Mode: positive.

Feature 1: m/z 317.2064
84.0798 159 C5H10N+
86.0942 34
97.1024 31
102.0899 27 C5H12NO+
112.0743 32 C6H10NO+
125.0945 52 C8H13O+
129.1010 218 C6H13N2O+
130.0853 125 C6H12NO2+
130.1059 39
133.0590 33 C4H9N2O3+
141.0684 25 C11H9+
147.1101 108
172.0647 28
173.1256 31 C8H17N2O2+
228.1749 34
240.0582 25
253.1935 67
254.1723 31 C14H24NO3+ (loss of CH5NO2)
259.0846 26
281.1814 94 C15H25N2O3+ (loss of 2 H2O)
299.1959 39 C15H27N2O4+ (loss of H2O)
317.2067 999 precursor
Result: Likely formula C15H28N2O5 ([M+H]+, ion C15H29N2O5+). Likely class: Carboxylic acids and derivatives. Confidence 0.80. RT 144 s.
Candidates for C15H28N2O5 [M+H]+, with the chance of each: 9-[[(5S)-5-amino-5-carboxypentyl]amino]-9-oxononanoic acid, NC(CCCCNC(=O)CCCCCCCC(=O)O)C(=O)O (0.13) | 9-[[(1S)-5-amino-1-carboxypentyl]amino]-9-oxononanoic acid, NCCCCC(NC(=O)CCCCCCCC(=O)O)C(=O)O (in silico) (0.05) | CCCCCC(CC(=O)NC(CCCCN)C(=O)O)C(=O)O (in silico) (0.03) | not listed (0.79)

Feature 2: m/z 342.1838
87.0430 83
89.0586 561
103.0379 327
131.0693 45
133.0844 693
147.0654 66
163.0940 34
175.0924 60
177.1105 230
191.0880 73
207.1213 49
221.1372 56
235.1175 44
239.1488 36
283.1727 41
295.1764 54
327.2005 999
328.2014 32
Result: Probably not a sample metabolite as such: magnesium adduct ion, MgC18H28N3S+. Confidence 0.64. RT 145 s.

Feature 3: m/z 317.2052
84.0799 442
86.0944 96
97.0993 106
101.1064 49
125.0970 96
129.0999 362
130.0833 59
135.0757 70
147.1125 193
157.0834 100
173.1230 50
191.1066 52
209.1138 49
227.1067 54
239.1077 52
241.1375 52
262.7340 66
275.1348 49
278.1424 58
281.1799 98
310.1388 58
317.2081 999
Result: Low-mass fragments fit 101.1064 C5H13N2+, 97.0993 C7H13+, 84.0799 C5H10N+. Commonly read as 84.0799 (lysine or pipecolate immonium), though other structures fit. Formula candidates: C15H29N2O5+ 0.13. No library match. RT 145 s.

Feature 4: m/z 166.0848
77.0352 74
120.0798 999 C8H10N+ (loss of CH2O2)
121.0821 92
139.0509 74
142.0407 156
162.0023 80
166.0861 257 precursor
Result: Likely formula C9H11NO2 ([M+H]+, ion C9H12NO2+). Confidence 0.86. RT 146 s.
Candidates for C9H11NO2 [M+H]+, with the chance of each: Phenylalanine, NC(Cc1ccccc1)C(=O)O (0.30) | not listed (0.70)

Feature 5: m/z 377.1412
84.0837 18
156.0713 17
164.0670 33
194.0784 24
213.9681 22
218.1495 19
224.0810 17 C13H10N3O+
231.0715 25 C7H11N4O5+
233.0792 18
239.1599 22
243.0704 23 C8H11N4O5+
243.1293 33
255.1001 23
260.1262 19 C15H18NO3+
261.1591 21 C15H21N2O2+
263.1354 25 C14H19N2O3+
301.1192 20
319.1355 199 C15H19N4O4+ (loss of C2H2O2)
327.1673 19
341.1870 18
357.1432 18
377.1418 999 precursor
Result: Likely Riboflavin, Cc1cc2nc3c(=O)[nH]c(=O)nc-3n(CC(O)C(O)C(O)CO)c2cc1C or a close isomer (C17H20N4O6, [M+H]+). A better scan would help confirm this. Confidence 0.70. RT 146 s.
Candidates for C17H20N4O6 [M+H]+, with the chance of each: Riboflavin, Cc1cc2nc3c(=O)[nH]c(=O)nc-3n(CC(O)C(O)C(O)CO)c2cc1C (0.42) | Cc1ccc2c(nc3c(=O)[nH]c(=O)nc-3n2CC(O)C(O)C(O)CO)c1C (0.05) | not listed (0.53)

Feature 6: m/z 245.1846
84.0463 45
86.0953 999 C5H12N+
132.0999 42 C6H14NO2+
134.0591 31
146.9643 37
245.1844 463 precursor
Result: Likely H-Ile-Leu-OH, CCC(C)C(N)C(=O)NC(CC(C)C)C(=O)O or a close isomer (C12H24N2O3, [M+H]+). Likely class: Carboxylic acids and derivatives. Confidence 0.76. RT 147 s.
Candidates for C12H24N2O3 [M+H]+, with the chance of each: Leucylleucine, CC(C)CC(N)C(=O)NC(CC(C)C)C(=O)O (0.30) | H-Leu-Ile-OH, CCC(C)C(NC(=O)C(N)CC(C)C)C(=O)O (0.08) | H-Ile-Leu-OH, CCC(C)C(N)C(=O)NC(CC(C)C)C(=O)O (0.06) | Isoleucylisoleucine, CCC(C)C(N)C(=O)NC(C(=O)O)C(C)CC (0.04) | not listed (0.52)

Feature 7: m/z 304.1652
91.0342 78
120.0149 89
130.0628 148 C9H8N+
132.0762 202 C4H10N3O2+
140.0602 80
142.0609 80 C5H8N3O2+
144.0794 395 C10H10N+
144.1008 120 C7H14NO2+
146.0799 80 C6H12NO3+
157.0745 78 C10H9N2+
159.0902 999 C10H11N2+
170.0565 89
188.0707 181
189.0702 89
205.0931 179
226.9922 75
252.1231 80
253.1555 92
282.1208 103
285.1140 101
287.1404 566
288.1357 183
Result: Likely formula C16H21N3O3 ([M+H]+, ion C16H22N3O3+). Likely class: Carboxylic acids and derivatives. Confidence 0.80. RT 149 s.
Candidates for C16H21N3O3 [M+H]+, with the chance of each: tryptophylvaline, CC(C)C(NC(=O)C(N)Cc1c[nH]c2ccccc12)C(=O)O (0.22) | 2-(2-aminopentanoylamino)-3-(1H-indol-3-yl)propanoic acid, CCCC(N)C(=O)NC(Cc1c[nH]c2ccccc12)C(=O)O (0.05) | Val-trp, CC(C)C(N)C(=O)NC(Cc1c[nH]c2ccccc12)C(=O)O (0.04) | CCCC(NC(=O)C(N)Cc1c[nH]c2ccccc12)C(=O)O (in silico) (0.04) | COC(=O)C(C)(C)NC(=O)C(N)Cc1c[nH]c2ccccc12 (in silico) (0.03) | not listed (0.62)

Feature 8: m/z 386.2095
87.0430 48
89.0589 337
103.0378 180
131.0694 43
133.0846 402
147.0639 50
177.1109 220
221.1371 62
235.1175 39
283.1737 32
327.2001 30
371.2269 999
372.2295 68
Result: Probably not a sample metabolite as such: magnesium adduct ion, MgC13H34N2O9+. Confidence 0.74. RT 152 s.

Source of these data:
Organism: Homo sapiens
Mass spectrometer: maXis impact HD
Sample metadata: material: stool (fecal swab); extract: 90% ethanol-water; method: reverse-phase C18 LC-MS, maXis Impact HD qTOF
Title: American Gut Phase 1 - Metabolomics
